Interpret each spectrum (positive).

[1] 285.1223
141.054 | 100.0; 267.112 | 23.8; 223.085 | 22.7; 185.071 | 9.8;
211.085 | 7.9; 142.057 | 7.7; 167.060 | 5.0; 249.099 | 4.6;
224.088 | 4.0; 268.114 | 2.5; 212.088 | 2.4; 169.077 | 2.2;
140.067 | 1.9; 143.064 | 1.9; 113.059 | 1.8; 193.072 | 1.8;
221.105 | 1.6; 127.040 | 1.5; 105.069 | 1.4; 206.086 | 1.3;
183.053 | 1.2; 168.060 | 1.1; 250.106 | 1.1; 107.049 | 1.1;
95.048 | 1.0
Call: Composition C16H17N2O3+; not identified further. Likely class: Harmala alkaloids. This scan alone may not settle the call. (p = 0.97). It comes off at 225 s.
Assigned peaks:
m/z 141.054 C7H9O3+
m/z 167.060 C11H7N2+
m/z 211.085 C13H11N2O+
m/z 223.085 C14H11N2O+
m/z 249.099 C16H13N2O+
m/z 267.112 C16H15N2O2+

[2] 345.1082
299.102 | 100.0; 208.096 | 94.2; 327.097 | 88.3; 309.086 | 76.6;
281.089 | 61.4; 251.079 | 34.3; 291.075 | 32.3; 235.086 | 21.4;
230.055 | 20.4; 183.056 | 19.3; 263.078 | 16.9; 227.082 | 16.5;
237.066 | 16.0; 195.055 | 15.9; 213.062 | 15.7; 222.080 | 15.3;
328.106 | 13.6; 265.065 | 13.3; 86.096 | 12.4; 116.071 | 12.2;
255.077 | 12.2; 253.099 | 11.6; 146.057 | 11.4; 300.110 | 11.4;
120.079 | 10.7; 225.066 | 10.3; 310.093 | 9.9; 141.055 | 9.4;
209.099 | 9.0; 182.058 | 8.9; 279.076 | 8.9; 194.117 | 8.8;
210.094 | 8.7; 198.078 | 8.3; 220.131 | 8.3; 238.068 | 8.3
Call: Ion C17H17N2O6+, likely [M+H]+ of C17H16N2O6; structure open. This scan alone may not settle the call. (p = 0.91). It comes off at 230 s.
Assigned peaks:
m/z 182.058 C12H8NO+
m/z 195.055 C12H7N2O+
m/z 208.096 C11H14NO3+
m/z 213.062 C9H11NO5+•
m/z 230.055 C13H10O4+•
m/z 235.086 C15H11N2O+
m/z 238.068 C11H12NO5+
m/z 251.079 C15H11N2O2+
m/z 263.078 C16H11N2O2+
m/z 279.076 C16H11N2O3+
m/z 281.089 C16H13N2O3+
m/z 291.075 C17H11N2O3+
m/z 299.102 C16H15N2O4+
m/z 300.110 C16H16N2O4+•
m/z 309.086 C17H13N2O4+
m/z 327.097 C17H15N2O5+

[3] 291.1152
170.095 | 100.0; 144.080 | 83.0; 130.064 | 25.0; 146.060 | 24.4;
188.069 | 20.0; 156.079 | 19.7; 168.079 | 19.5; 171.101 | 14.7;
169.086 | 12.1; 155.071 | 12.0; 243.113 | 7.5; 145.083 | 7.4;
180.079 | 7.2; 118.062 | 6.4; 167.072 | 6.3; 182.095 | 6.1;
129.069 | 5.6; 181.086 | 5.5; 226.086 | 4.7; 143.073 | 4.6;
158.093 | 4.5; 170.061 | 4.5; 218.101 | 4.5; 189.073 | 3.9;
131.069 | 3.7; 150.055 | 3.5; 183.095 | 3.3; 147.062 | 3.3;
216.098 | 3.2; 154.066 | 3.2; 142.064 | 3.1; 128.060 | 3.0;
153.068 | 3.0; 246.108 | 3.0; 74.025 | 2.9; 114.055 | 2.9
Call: Ion C15H19N2O2S+, likely [M+H]+ of C15H18N2O2S; structure open. (p = 0.86). It comes off at 232 s.
Assigned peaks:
m/z 129.069 C10H9+
m/z 130.064 C9H8N+
m/z 144.080 C10H10N+
m/z 146.060 C9H8NO+
m/z 155.071 C11H9N+•
m/z 156.079 C11H10N+
m/z 168.079 C12H10N+
m/z 169.086 C12H11N+•
m/z 170.061 C8H12NOS+
m/z 170.095 C12H12N+
m/z 180.079 C13H10N+
m/z 182.095 C13H12N+
m/z 188.069 C11H10NO2+
m/z 226.086 C14H12NO2+
Candidates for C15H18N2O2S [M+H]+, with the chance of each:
CSCCC1NC(C(=O)O)Cc2c1[nH]c1ccccc21 (in silico): 0.18
none of these: 0.82

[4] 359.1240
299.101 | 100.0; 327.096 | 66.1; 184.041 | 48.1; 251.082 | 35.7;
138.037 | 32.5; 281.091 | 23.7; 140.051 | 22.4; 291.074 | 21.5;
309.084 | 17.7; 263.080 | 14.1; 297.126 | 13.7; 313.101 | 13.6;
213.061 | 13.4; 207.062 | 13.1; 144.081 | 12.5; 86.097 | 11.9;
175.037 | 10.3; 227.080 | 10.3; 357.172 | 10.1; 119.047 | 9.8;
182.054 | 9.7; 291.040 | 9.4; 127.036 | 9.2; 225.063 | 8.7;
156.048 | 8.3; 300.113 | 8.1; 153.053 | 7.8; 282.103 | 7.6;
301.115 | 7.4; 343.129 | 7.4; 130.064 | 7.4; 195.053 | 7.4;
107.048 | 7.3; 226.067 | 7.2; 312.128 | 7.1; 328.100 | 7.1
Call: Tentative composition C18H19N2O6+. This scan alone may not settle the call. (p = 0.72). It comes off at 234 s.
Assigned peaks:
m/z 86.097 C5H12N+
m/z 107.048 C7H7O+
m/z 130.064 C9H8N+
m/z 144.081 C10H10N+
m/z 153.053 C8H9O3+
m/z 175.037 C10H7O3+
m/z 195.053 C12H7N2O+
m/z 207.062 C11H11O4+
m/z 213.061 C9H11NO5+•
m/z 225.063 C13H9N2O2+
m/z 227.080 C13H11N2O2+
m/z 263.080 C16H11N2O2+
m/z 281.091 C16H13N2O3+
m/z 291.074 C17H11N2O3+
m/z 299.101 C16H15N2O4+
m/z 301.115 C16H17N2O4+
m/z 309.084 C17H13N2O4+
m/z 327.096 C17H15N2O5+

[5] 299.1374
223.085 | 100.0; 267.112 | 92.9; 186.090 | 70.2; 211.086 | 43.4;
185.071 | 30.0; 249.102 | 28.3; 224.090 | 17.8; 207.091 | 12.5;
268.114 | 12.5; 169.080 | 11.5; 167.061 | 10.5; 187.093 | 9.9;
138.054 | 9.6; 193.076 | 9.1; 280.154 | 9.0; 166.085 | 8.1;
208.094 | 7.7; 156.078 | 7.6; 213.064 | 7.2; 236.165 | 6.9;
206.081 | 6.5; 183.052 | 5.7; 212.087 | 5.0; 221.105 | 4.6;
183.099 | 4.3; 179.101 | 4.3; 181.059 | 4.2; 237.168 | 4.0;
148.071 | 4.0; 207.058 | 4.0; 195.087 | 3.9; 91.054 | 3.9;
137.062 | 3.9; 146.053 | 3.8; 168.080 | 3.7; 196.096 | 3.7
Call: Ion C17H19N2O3+, likely [M+H]+ of C17H18N2O3; structure open. Likely class: Harmala alkaloids. This scan alone may not settle the call. (p = 0.92). It comes off at 239 s.
Assigned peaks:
m/z 138.054 C7H8NO2+
m/z 166.085 C9H12NO2+
m/z 181.059 C8H9N2O3+
m/z 183.099 C10H15O3+
m/z 185.071 C11H9N2O+
m/z 186.090 C12H12NO+
m/z 206.081 C11H12NO3+
m/z 207.091 C14H11N2+
m/z 208.094 C11H14NO3+
m/z 211.086 C13H11N2O+
m/z 213.064 C12H9N2O2+
m/z 221.105 C15H13N2+
m/z 223.085 C14H11N2O+
m/z 267.112 C16H15N2O2+

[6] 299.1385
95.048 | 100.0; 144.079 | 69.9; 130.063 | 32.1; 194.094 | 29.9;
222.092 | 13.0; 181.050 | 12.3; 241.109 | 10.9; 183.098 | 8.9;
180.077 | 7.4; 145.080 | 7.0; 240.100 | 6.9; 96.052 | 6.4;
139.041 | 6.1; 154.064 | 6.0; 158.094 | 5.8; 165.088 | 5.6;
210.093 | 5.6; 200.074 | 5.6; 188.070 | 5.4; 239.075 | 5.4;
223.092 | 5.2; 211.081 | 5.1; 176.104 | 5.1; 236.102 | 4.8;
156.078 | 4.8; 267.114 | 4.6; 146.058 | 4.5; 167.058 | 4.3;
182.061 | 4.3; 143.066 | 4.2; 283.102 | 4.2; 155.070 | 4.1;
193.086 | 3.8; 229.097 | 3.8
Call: [M+H]+ of C17H18N2O3; best candidate, uncertain: Cc1ccc(CNC(Cc2c[nH]c3ccccc23)C(=O)O)o1. (p = 0.67). It comes off at 243 s.
Assigned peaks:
m/z 95.048 C6H7O+
m/z 130.063 C9H8N+
m/z 144.079 C10H10N+
m/z 146.058 C9H8NO+
m/z 154.064 C11H8N+
m/z 155.070 C8H11O3+
m/z 167.058 C11H7N2+
m/z 181.050 C12H7NO+•
m/z 188.070 C11H10NO2+
m/z 194.094 C14H12N+
m/z 240.100 C15H14NO2+
m/z 241.109 C15H15NO2+•
Candidates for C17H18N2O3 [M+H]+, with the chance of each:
Cc1ccc(CNC(Cc2c[nH]c3ccccc23)C(=O)O)o1: 0.67
CC=CC=CC(=O)NC(Cc1c[nH]c2ccccc12)C(=O)O: 0.08
none of these: 0.25

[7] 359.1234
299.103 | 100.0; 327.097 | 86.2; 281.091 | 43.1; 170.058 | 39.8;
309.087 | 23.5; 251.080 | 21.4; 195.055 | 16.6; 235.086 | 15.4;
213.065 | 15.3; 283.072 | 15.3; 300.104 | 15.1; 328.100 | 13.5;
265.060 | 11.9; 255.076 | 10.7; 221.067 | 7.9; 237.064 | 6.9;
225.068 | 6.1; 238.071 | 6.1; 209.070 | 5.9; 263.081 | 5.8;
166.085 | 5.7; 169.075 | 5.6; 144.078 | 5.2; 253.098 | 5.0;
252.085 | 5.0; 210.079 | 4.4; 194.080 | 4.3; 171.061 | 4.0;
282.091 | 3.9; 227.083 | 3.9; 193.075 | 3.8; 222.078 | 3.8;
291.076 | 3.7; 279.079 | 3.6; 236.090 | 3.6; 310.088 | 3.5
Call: Ion C18H19N2O6+, likely [M+H]+ of C18H18N2O6; structure open. (p = 0.96). It comes off at 244 s.
Assigned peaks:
m/z 166.085 C9H12NO2+
m/z 169.075 C11H9N2+
m/z 170.058 C11H8NO+
m/z 194.080 C10H12NO3+
m/z 195.055 C12H7N2O+
m/z 209.070 C13H9N2O+
m/z 213.065 C12H9N2O2+
m/z 235.086 C15H11N2O+
m/z 237.064 C14H9N2O2+
m/z 251.080 C15H11N2O2+
m/z 255.076 C14H11N2O3+
m/z 263.081 C16H11N2O2+
m/z 265.060 C15H9N2O3+
m/z 281.091 C16H13N2O3+
m/z 327.097 C17H15N2O5+

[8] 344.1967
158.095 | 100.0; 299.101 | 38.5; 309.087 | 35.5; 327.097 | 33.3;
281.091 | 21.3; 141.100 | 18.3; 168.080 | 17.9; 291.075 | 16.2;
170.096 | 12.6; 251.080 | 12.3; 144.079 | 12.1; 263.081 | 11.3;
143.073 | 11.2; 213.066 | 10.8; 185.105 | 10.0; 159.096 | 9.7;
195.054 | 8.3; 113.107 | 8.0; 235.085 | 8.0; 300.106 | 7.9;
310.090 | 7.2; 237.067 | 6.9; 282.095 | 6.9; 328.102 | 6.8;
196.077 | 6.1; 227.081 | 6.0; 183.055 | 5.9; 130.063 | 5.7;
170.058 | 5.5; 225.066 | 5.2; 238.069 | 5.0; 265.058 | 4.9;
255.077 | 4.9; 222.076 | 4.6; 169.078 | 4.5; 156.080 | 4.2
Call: Ion C19H26N3O3+, likely [M+H]+ of C19H25N3O3; structure open. This scan alone may not settle the call. (p = 0.87). It comes off at 245 s.
Assigned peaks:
m/z 113.107 C6H13N2+
m/z 130.063 C9H8N+
m/z 141.100 C7H13N2O+
m/z 144.079 C10H10N+
m/z 156.080 C11H10N+
m/z 158.095 C11H12N+
m/z 168.080 C12H10N+
m/z 170.058 C11H8NO+
m/z 170.096 C12H12N+
m/z 183.055 C11H7N2O+
m/z 185.105 C12H13N2+
m/z 213.066 C12H9N2O2+
m/z 227.081 C13H11N2O2+

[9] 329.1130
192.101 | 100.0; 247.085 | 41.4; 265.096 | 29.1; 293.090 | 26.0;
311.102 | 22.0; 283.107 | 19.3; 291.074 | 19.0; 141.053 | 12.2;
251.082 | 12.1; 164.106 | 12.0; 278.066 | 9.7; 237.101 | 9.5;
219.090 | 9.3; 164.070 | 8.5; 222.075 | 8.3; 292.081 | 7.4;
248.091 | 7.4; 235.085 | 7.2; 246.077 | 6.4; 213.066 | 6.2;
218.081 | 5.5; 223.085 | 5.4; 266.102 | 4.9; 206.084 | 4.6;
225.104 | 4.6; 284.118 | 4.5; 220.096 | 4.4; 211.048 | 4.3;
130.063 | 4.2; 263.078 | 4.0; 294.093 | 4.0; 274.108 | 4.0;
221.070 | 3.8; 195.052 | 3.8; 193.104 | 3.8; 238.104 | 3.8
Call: Ion C17H17N2O5+, likely [M+H]+ of C17H16N2O5; structure open. This scan alone may not settle the call. (p = 0.71). It comes off at 250 s.
Assigned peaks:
m/z 130.063 C9H8N+
m/z 141.053 C7H9O3+
m/z 164.070 C9H10NO2+
m/z 192.101 C11H14NO2+
m/z 211.048 C12H7N2O2+
m/z 218.081 C12H12NO3+
m/z 219.090 C15H11N2+
m/z 222.075 C11H12NO4+
m/z 223.085 C14H11N2O+
m/z 235.085 C15H11N2O+
m/z 237.101 C15H13N2O+
m/z 247.085 C16H11N2O+
m/z 263.078 C16H11N2O2+
m/z 265.096 C16H13N2O2+
m/z 283.107 C16H15N2O3+
m/z 293.090 C17H13N2O3+
m/z 311.102 C17H15N2O4+
Candidates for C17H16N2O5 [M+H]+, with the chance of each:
O=C(O)c1cc2c([nH]c3ccccc32)c(C(=O)CCC(O)CO)n1 (in silico): 0.12
none of these: 0.88

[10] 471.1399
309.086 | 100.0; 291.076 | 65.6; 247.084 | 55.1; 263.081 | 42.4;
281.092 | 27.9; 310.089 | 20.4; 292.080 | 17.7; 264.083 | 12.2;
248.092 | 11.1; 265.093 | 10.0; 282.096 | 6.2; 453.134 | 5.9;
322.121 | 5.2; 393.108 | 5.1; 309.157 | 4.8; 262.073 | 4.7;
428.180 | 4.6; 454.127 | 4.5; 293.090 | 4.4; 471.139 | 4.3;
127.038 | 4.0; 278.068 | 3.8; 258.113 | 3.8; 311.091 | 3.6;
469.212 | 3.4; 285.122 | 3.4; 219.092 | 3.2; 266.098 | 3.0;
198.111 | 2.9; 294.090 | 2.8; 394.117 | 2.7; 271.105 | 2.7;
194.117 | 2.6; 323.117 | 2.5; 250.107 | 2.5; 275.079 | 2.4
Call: Ion C23H23N2O9+, likely [M+H]+ of C23H22N2O9; structure open. (p = 0.72). It comes off at 251 s.
Assigned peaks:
m/z 127.038 C6H7O3+
m/z 247.084 C16H11N2O+
m/z 248.092 C16H12N2O+•
m/z 263.081 C16H11N2O2+
m/z 265.093 C16H13N2O2+
m/z 281.092 C16H13N2O3+
m/z 291.076 C17H11N2O3+
m/z 293.090 C17H13N2O3+
m/z 309.086 C17H13N2O4+
m/z 309.157 C19H21N2O2+
m/z 471.139 C23H23N2O9+ precursor

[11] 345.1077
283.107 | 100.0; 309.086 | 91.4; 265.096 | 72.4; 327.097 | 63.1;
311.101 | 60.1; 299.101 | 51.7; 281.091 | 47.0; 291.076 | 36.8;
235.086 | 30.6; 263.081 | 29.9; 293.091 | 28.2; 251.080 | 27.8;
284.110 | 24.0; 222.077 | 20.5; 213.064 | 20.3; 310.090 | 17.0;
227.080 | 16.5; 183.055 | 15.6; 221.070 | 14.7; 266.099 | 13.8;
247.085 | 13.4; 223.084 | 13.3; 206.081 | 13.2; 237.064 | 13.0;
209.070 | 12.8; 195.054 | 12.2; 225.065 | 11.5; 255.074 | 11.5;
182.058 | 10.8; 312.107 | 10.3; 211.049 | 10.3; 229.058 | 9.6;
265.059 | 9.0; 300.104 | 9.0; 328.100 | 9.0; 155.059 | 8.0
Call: Ion C17H17N2O6+, likely [M+H]+ of C17H16N2O6; structure open. (p = 0.84). It comes off at 253 s.
Assigned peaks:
m/z 155.059 C10H7N2+
m/z 182.058 C12H8NO+
m/z 183.055 C11H7N2O+
m/z 195.054 C12H7N2O+
m/z 206.081 C14H10N2+•
m/z 209.070 C13H9N2O+
m/z 211.049 C12H7N2O2+
m/z 213.064 C12H9N2O2+
m/z 221.070 C14H9N2O+
m/z 222.077 C14H10N2O+•
m/z 223.084 C14H11N2O+
m/z 225.065 C13H9N2O2+
m/z 227.080 C13H11N2O2+
m/z 229.058 C12H9N2O3+
m/z 235.086 C15H11N2O+
m/z 237.064 C14H9N2O2+
m/z 247.085 C16H11N2O+
m/z 251.080 C15H11N2O2+
m/z 255.074 C14H11N2O3+
m/z 263.081 C16H11N2O2+
m/z 265.059 C15H9N2O3+
m/z 265.096 C16H13N2O2+
m/z 281.091 C16H13N2O3+
m/z 283.107 C16H15N2O3+
m/z 291.076 C17H11N2O3+
m/z 299.101 C16H15N2O4+
m/z 309.086 C17H13N2O4+

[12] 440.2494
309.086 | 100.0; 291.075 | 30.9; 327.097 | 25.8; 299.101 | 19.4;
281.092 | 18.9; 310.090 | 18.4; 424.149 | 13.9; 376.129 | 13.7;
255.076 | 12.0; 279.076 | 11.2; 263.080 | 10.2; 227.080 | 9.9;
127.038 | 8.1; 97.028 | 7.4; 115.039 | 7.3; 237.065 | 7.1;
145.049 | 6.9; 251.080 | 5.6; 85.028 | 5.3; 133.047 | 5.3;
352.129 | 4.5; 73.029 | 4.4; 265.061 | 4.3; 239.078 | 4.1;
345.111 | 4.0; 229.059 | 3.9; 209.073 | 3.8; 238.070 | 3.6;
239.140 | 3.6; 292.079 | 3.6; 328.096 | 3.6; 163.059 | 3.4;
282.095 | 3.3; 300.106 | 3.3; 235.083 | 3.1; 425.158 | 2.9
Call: Composition C19H38NO10+; not identified further. This scan alone may not settle the call. Much of the strong signal is not assigned to this ion. It comes off at 259 s.

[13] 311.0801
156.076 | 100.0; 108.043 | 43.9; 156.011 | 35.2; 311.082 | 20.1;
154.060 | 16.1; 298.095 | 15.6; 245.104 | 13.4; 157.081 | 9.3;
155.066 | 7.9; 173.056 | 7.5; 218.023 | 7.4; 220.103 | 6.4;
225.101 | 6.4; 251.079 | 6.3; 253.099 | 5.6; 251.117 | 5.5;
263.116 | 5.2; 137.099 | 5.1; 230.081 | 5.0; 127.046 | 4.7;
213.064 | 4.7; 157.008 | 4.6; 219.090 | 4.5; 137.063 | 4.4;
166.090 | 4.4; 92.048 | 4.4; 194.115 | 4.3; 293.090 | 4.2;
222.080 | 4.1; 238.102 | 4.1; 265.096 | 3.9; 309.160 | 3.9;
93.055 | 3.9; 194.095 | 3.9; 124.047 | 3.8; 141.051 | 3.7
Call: [M+H]+ of C12H14N4O4S, probably Sulfadimethoxine, COc1cc(NS(=O)(=O)c2ccc(N)cc2)nc(OC)n1. Likely class: Benzene and substituted derivatives. (p = 0.75). It comes off at 264 s.
Assigned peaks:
m/z 92.048 C6H6N+ (*c1ccc(N)cc1)
m/z 108.043 C6H6NO+
m/z 154.060 C6H8N3O2+ (*Nc1cc(OC)nc(OC)n1)
m/z 156.011 C6H6NO2S+ (*S(=O)(=O)c1ccc(N)cc1)
m/z 156.076 C6H10N3O2+ (*Nc1cc(OC)nc(OC)n1)
m/z 218.023 C6H8N3O4S+ (*S(=O)(=O)Nc1cc(OC)nc(OC)n1)
Candidates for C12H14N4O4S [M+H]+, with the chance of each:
Sulfadimethoxine, COc1cc(NS(=O)(=O)c2ccc(N)cc2)nc(OC)n1: 0.75
sulphamoprine, COc1cc(OC)nc(NS(=O)(=O)c2ccc(N)cc2)n1: 0.09
Sulfadoxine, COc1ncnc(NS(=O)(=O)c2ccc(N)cc2)c1OC: 0.05
none of these: 0.11

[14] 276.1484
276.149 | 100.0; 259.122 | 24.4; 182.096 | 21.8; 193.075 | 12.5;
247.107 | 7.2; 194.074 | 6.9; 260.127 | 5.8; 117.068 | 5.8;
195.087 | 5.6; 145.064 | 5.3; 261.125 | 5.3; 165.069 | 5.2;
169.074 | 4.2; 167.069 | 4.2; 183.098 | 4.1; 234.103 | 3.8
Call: Ion C18H18N3+, likely [M+H]+ of C18H17N3; structure open. (p = 0.75). It comes off at 271 s.
Assigned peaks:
m/z 117.068 C9H9+
m/z 165.069 C13H9+
m/z 169.074 C11H9N2+
m/z 182.096 C13H12N+
m/z 193.075 C13H9N2+
m/z 247.107 C16H13N3+•
m/z 259.122 C18H15N2+
m/z 276.149 C18H18N3+ precursor

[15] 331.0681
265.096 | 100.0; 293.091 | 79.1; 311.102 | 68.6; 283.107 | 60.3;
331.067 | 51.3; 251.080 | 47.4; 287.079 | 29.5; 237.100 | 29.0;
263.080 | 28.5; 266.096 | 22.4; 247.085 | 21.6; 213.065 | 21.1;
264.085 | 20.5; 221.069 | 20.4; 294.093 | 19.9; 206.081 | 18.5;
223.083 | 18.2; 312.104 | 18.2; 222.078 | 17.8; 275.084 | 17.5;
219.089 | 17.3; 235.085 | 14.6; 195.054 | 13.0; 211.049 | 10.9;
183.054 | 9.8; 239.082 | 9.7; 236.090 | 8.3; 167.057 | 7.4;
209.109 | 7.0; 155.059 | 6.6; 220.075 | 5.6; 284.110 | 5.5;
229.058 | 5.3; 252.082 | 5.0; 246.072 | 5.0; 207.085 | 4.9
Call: Tentative composition C17H12N2NaO4+. This ion alone may not settle the call. Much of the strong signal is not assigned to this ion. It comes off at 274 s.

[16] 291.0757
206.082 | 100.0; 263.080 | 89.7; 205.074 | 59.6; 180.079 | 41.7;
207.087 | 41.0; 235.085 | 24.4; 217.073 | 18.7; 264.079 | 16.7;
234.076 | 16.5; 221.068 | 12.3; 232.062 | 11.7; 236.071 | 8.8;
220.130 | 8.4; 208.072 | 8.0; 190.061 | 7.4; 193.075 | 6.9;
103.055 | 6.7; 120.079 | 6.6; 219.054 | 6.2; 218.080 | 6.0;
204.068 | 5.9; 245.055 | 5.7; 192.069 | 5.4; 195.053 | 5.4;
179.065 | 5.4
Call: Ion C17H11N2O3+, likely [M+H]+ of C17H10N2O3; structure open. (p = 0.84). It comes off at 276 s.
Assigned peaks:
m/z 193.075 C13H9N2+
m/z 195.053 C12H7N2O+
m/z 205.074 C14H9N2+
m/z 206.082 C14H10N2+•
m/z 217.073 C15H9N2+
m/z 221.068 C14H9N2O+
m/z 232.062 C15H8N2O+•
m/z 234.076 C15H10N2O+•
m/z 235.085 C15H11N2O+
m/z 263.080 C16H11N2O2+
Candidates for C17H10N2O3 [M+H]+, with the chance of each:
O=Cc1ccc(-c2nc3c4ccccc4ccn3c2C=O)o1: 0.04
O=c1oc2cc(O)ccc2cc1-c1cnc2ccccc2n1 (in silico): 0.03
O=Cc1ccc2nc(-c3ccco3)c(-c3ccco3)nc2c1 (in silico): 0.03
none of these: 0.90

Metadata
Source given for the study: food metagenome
Instrument: maXis
Run details: material: Soy_sauce; extract: ethanol-water (9:1); method: C18 reverse phase UHPLC, ESI positive, Bruker maXis impact HD; setting: liquid; food category: food_source_plant
Data set: GFOP - Food - Beverage - Data set 1
Accession: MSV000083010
